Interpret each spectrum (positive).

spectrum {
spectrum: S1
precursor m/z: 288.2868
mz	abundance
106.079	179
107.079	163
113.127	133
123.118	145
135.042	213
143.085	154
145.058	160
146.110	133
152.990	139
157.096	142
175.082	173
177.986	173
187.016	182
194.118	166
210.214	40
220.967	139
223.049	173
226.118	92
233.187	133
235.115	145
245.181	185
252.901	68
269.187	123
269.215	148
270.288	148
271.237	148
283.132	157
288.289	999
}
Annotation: Ion formula probably C17H38NO2+. A better scan would help confirm this. Much of the strong signal is not assigned to this ion. Eluted at 299 s.

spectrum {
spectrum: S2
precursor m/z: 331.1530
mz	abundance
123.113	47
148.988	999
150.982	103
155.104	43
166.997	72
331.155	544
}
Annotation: Ion formula probably C14H28NaO5S+. Confidence 0.58. Eluted at 300 s.
Fragment ions: m/z 331.155 C14H28NaO5S+ precursor; m/z 155.104 C7H16NaO2+; m/z 148.988 C2H6NaO4S+
Structure candidates for C14H28O5S [M+Na]+, most likely first: 2-dodecanoyloxyethanesulfonic acid, CCCCCCCCCCCC(=O)OCCS(=O)(=O)O (0.38); none of these (0.62)

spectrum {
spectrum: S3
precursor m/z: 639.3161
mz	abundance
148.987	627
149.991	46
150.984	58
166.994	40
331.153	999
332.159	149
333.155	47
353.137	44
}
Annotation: Ion formula C28H56NaO10S2+; adduct and structure open. A better scan would help confirm this. Confidence 0.92. Eluted at 305 s.
Fragment ions: m/z 148.987 C2H6NaO4S+

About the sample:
Source: Homo sapiens
Acquired on: maXis
Material: hand skin swab
Method: maXis Impact, ESI positive
Extract: ethanol-water (1:1)
Time: 4 months after first collection (Time2)
Project: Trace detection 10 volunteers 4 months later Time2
